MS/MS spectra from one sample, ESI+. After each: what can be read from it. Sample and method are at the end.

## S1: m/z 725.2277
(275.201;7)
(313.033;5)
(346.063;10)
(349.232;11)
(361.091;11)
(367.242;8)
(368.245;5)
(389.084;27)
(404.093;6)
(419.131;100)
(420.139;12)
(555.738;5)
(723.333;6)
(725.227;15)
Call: Best ion formula, uncertain: C33H41O18+. Observed at 4.1 min.
Chance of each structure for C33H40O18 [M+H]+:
- Natsudaidain 3-(4-O-3-hydroxy-3-methylglutaroylglucoside), COc1ccc(-c2oc3c(OC)c(OC)c(OC)c(OC)c3c(=O)c2OC2OC(CO)C(OC(=O)CC(C)(O)CC(=O)O)C(O)C2O)cc1OC, p=15%
- COc1ccc(-c2oc3c(OC)c(OC)c(OC)c(OC)c3c(=O)c2OC2OC(COC(=O)CC(C)(O)CC(=O)O)C(O)C(O)C2O)cc1OC, p=12%
- not listed, p=73%
Fragment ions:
- 725.227 = precursor
- 419.131 = C21H23O9+
- 389.084 = C19H17O9+
- 367.242 = C28H31+
- 361.091 = C18H17O8+
- 313.033 = C16H9O7+
- 275.201 = C18H27O2+

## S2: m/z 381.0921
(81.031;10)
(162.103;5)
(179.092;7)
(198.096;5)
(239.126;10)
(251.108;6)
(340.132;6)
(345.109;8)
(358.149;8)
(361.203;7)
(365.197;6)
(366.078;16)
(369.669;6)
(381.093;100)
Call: Best ion formula, uncertain: C19H18NaO7+. This scan alone may not settle the call. Observed at 4.0 min.

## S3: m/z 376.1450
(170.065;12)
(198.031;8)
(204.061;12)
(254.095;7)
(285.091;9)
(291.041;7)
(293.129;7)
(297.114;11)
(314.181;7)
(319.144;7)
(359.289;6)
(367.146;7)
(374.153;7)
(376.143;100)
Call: Best ion formula, uncertain: C22H19FN3O2+. Observed at 4.0 min.

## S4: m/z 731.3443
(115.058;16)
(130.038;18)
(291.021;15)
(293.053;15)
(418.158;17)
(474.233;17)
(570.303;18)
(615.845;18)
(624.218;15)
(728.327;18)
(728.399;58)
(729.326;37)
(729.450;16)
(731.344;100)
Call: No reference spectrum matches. No formula scored well. Observed at 4.1 min.

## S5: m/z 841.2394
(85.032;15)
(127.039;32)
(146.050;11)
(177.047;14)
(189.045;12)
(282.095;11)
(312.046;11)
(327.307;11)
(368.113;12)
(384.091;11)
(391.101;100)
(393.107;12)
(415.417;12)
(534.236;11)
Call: Best ion formula, uncertain: C37H45O22+. This scan alone may not settle the call. Observed at 4.1 min.
Fragment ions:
- 391.101 = C19H19O9+
- 127.039 = C6H7O3+

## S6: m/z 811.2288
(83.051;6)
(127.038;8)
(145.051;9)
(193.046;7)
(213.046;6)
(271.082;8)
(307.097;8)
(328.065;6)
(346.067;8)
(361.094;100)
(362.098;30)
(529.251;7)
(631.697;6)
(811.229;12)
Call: Best ion formula, uncertain: C36H43O21+. Observed at 4.0 min.
Fragment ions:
- 811.229 = precursor
- 307.097 = C19H15O4+
- 271.082 = C12H15O7+
- 127.038 = C6H7O3+

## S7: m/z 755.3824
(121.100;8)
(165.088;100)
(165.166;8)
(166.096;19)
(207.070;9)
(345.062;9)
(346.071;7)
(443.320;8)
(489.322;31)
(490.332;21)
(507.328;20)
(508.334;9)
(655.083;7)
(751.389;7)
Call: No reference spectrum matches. No formula scored well. Observed at 4.0 min.

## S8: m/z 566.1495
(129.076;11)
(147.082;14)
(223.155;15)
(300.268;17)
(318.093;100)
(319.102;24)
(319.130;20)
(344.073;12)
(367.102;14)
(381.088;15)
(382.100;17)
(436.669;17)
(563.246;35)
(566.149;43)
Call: Best ion formula, uncertain: C25H28NO14+. This scan alone may not settle the call. Observed at 4.0 min.
Fragment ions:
- 566.149 = precursor
- 382.100 = C13H20NO12+
- 367.102 = C17H19O9+
- 344.073 = C17H14NO7+
- 319.130 = C21H19O3+
- 319.102 = C13H19O9+

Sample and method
Sample origin: Citrus sinensis
Mass spectrometer: maXis 4G
Material: leaf
Extract: ethanol (100%)
Title: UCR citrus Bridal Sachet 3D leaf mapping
